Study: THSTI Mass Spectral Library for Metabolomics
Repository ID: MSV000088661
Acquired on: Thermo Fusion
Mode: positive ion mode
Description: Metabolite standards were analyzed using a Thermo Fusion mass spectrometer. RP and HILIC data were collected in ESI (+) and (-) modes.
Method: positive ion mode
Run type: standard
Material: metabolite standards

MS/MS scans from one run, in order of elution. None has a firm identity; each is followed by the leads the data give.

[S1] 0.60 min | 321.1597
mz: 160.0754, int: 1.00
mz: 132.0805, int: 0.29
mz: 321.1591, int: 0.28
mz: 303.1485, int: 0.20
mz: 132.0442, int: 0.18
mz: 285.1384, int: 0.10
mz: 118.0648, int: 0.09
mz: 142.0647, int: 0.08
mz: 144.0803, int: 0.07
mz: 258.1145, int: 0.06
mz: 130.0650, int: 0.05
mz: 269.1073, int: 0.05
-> Tentatively OCCc1c(-c2[nH]c3ccccc3c2CCO)[nH]c2ccccc12 (C20H20N2O2, [M+H]+). Class: Indoles and derivatives.
Structure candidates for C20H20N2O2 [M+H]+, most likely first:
- 51% OCCc1c(-c2[nH]c3ccccc3c2CCO)[nH]c2ccccc12
- 3% CC(O)(c1[nH]c2ccccc2c1CCO)c1c[nH]c2ccccc12 (in silico)
- 46% not listed
Peak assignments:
- 321.1591 C20H21N2O2+ (precursor)
- 303.1485 C20H19N2O+ (loss of H2O)
- 285.1384 C20H17N2+ (loss of 2 H2O)
- 269.1073 C19H13N2+ (loss of CH8O2)
- 160.0754 C10H10NO+
- 144.0803 C10H10N+
- 142.0647 C10H8N+
- 132.0805 C9H10N+
- 132.0442 C8H6NO+
- 130.0650 C9H8N+
- 118.0648 C8H8N+

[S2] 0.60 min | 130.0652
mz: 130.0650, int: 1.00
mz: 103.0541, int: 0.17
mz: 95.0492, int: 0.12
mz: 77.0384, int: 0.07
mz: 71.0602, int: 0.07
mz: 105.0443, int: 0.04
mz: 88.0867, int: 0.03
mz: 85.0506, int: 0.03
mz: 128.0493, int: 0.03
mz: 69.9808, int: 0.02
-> Composition C9H8N+; not identified further.

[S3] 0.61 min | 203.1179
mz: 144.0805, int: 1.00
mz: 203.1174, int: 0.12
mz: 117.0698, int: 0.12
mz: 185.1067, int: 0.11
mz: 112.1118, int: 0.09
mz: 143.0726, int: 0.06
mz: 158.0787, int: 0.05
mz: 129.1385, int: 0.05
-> Likely N-Acetyltryptamine, CC(=O)NCCc1c[nH]c2ccccc12 (C12H14N2O, [M+H]+). Class: Indoles and derivatives.
Structure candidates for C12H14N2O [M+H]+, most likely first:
- 89% N-Acetyltryptamine, CC(=O)NCCc1c[nH]c2ccccc12
- 11% not listed
Peak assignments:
- 203.1174 C12H15N2O+ (precursor)
- 185.1067 C12H13N2+ (loss of H2O)
- 144.0805 C10H10N+ (piece *CCc1c[nH]c2ccccc12)
- 117.0698 C9H9+ (loss of C3H6N2O)

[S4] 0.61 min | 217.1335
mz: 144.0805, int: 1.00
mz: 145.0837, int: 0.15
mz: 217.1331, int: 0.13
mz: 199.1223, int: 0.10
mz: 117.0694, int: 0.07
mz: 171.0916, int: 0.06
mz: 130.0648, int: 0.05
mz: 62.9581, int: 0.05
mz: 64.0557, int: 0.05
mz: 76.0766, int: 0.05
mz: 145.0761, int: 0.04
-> [M+H]+ of C13H16N2O; a weak lead is C3:0 Tryptamine, CCC(=O)NCCc1c[nH]c2ccccc12 or something close to it. Class: Indoles and derivatives.
Structure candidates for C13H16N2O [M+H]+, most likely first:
- 18% C3:0 Tryptamine, CCC(=O)NCCc1c[nH]c2ccccc12
- 12% 1-[2-(1H-indol-3-yl)ethylamino]propan-2-one, CC(=O)CNCCc1c[nH]c2ccccc12
- 4% Nb-Acetyl-Nb-methyltryptamine, CC(=O)N(C)CCc1c[nH]c2ccccc12
- 66% not listed
Peak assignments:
- 217.1331 C13H17N2O+ (precursor)
- 199.1223 C13H15N2+ (loss of H2O)
- 171.0916 C11H11N2+ (loss of C2H6O)
- 145.0761 C9H9N2+ (loss of C4H8O)
- 144.0805 C10H10N+ (loss of C3H7NO)
- 130.0648 C9H8N+ (loss of C4H9NO)
- 117.0694 C9H9+
- 76.0766 C3H10NO+

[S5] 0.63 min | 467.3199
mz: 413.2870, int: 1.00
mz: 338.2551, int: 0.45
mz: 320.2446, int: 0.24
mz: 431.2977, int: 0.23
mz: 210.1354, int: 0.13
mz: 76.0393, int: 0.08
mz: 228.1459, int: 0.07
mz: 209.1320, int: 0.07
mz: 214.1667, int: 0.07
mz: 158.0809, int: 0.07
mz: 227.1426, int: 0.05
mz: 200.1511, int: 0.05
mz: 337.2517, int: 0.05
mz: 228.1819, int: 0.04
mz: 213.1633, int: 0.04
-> Composition C26H44NO6+; not identified further. The selected precursor is its M+1 isotope peak.

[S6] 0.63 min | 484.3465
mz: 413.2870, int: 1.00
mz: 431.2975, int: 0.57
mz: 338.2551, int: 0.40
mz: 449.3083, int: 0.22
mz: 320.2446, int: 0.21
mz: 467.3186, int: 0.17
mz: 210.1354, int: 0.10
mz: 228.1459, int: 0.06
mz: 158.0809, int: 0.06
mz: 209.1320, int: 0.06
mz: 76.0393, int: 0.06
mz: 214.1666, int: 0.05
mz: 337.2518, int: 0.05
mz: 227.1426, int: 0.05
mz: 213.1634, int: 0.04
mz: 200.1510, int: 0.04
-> Composition C26H47N2O6+; not identified further. The selected precursor is its M+1 isotope peak.

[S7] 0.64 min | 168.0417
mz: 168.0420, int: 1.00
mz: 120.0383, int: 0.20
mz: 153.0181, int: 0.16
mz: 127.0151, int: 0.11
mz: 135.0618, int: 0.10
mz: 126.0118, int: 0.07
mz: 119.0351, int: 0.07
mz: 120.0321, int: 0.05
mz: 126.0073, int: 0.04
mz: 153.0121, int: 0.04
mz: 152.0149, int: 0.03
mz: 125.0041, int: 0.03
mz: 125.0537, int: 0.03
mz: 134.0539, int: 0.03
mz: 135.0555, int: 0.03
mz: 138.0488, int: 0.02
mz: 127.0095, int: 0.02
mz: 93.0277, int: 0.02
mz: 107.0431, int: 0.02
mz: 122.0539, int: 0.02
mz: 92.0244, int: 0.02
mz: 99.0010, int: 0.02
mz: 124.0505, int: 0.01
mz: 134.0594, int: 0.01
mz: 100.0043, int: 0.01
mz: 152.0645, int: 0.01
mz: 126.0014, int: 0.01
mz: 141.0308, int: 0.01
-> Composition C6H7N4S+; not identified further. The selected precursor is its M+1 isotope peak.

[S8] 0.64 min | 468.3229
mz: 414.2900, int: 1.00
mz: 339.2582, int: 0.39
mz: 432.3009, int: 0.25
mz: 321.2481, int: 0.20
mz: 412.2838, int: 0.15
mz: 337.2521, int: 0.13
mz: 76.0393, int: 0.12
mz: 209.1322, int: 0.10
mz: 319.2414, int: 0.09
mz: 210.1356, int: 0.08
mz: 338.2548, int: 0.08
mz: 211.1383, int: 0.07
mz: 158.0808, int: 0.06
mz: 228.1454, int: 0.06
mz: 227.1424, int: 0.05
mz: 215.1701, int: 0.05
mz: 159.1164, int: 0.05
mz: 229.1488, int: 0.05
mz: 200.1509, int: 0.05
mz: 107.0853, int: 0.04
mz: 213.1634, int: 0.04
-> Tentative composition C26H44NO6+. The selected precursor is its M+2 isotope peak.

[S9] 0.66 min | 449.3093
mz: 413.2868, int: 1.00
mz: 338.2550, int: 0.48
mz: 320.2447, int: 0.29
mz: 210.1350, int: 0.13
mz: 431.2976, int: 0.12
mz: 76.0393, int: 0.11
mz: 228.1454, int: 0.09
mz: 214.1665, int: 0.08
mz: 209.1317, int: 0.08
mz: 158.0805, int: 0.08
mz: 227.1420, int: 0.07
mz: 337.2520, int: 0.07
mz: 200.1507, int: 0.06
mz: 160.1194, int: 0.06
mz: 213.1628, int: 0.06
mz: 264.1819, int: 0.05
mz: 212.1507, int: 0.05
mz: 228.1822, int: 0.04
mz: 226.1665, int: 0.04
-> Composition C26H42NO5+; not identified further. The selected precursor is its M+1 isotope peak.

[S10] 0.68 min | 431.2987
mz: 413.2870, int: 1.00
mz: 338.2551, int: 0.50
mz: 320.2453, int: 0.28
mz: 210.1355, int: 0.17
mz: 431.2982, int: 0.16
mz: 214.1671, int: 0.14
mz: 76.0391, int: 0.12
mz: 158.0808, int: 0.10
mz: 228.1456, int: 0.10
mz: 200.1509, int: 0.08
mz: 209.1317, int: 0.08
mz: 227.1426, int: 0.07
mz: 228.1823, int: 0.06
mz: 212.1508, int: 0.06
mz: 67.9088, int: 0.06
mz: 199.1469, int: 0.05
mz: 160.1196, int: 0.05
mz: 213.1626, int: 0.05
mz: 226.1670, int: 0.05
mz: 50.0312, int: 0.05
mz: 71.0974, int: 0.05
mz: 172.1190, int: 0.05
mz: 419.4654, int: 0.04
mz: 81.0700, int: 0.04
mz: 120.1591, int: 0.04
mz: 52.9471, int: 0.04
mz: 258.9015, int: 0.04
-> Composition C26H40NO4+; not identified further. The selected precursor is its M+1 isotope peak.

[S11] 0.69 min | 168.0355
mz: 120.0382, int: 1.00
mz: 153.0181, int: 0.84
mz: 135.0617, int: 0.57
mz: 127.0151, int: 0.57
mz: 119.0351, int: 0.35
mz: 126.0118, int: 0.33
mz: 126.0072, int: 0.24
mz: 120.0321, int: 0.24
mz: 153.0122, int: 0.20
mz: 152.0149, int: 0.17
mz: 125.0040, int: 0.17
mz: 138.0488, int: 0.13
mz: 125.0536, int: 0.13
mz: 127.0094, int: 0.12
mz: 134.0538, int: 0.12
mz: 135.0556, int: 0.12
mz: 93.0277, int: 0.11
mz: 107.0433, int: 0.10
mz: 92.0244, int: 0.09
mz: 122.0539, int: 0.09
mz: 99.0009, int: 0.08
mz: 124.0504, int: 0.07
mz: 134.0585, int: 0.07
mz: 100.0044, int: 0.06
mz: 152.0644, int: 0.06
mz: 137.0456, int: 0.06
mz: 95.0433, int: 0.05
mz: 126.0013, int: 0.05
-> Precursor loses CH4S to 120.0321. By mass alone: 119.0351 C5H3N4+, 92.0244 C4H2N3+.

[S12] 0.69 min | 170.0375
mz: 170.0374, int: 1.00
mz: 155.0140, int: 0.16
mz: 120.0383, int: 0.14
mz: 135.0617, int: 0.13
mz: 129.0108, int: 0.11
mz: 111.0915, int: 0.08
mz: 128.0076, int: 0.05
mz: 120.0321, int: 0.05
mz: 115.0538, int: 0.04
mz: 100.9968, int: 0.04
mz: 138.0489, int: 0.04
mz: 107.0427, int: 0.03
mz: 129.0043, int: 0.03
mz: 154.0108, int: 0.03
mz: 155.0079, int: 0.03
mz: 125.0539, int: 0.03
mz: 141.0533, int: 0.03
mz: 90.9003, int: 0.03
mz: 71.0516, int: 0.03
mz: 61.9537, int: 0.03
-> No confident match or formula.

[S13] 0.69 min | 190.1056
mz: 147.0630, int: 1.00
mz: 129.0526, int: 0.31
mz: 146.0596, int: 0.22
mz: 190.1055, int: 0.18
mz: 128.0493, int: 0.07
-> Composition C11H13N2O+; not identified further. The selected precursor is its M+1 isotope peak.

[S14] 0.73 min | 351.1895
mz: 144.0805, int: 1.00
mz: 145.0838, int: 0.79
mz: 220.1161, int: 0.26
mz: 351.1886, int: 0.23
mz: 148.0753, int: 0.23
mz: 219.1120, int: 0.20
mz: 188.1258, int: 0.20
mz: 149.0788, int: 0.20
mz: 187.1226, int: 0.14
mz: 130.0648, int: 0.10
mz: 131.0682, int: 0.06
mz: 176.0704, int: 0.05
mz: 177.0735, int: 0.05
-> Likely formula C21H23N3O2 ([M+H]+, ion C21H24N3O2+). The selected precursor is its M+1 isotope peak.

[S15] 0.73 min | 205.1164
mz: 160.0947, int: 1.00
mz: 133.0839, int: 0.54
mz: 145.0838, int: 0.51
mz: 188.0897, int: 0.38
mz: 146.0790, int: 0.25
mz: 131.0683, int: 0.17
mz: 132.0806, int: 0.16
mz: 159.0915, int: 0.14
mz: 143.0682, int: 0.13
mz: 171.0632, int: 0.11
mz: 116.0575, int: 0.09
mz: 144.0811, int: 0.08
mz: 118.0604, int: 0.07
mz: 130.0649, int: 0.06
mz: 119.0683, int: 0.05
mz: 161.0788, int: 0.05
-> Composition C11H14N3O+; not identified further. The selected precursor is its M+1 isotope peak.

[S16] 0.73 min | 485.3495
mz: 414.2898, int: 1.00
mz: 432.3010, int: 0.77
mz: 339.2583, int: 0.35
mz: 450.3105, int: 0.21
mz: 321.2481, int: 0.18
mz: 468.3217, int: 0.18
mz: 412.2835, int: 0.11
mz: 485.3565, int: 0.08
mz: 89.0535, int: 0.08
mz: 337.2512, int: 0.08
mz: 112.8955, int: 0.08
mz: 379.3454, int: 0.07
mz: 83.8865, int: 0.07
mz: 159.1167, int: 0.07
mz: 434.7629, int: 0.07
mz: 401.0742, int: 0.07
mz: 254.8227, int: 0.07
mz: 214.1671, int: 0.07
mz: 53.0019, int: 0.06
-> Tentative composition C26H47N2O6+. The selected precursor is its M+2 isotope peak.

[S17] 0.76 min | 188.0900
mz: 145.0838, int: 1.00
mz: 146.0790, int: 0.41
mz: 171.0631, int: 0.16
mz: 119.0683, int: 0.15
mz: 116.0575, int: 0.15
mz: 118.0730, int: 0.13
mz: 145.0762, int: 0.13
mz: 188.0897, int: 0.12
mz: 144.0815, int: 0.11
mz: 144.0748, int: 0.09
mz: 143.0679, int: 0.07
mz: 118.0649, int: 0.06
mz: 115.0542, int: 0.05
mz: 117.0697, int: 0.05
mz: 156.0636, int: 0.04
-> Composition C11H11N2O+; not identified further. The selected precursor is its M+1 isotope peak.

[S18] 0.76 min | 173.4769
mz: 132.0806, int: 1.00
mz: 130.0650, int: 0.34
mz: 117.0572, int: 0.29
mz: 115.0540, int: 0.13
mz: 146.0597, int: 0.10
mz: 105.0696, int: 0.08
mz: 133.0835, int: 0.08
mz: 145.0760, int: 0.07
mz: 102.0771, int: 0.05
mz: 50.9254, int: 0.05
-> Unknown.

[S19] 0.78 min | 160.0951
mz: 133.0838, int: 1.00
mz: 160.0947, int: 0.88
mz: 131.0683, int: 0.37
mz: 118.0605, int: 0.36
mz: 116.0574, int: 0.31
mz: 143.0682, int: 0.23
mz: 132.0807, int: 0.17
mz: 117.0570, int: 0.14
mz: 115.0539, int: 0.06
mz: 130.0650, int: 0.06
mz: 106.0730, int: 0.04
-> Composition C10H11N2+; not identified further. The selected precursor is its M+1 isotope peak.
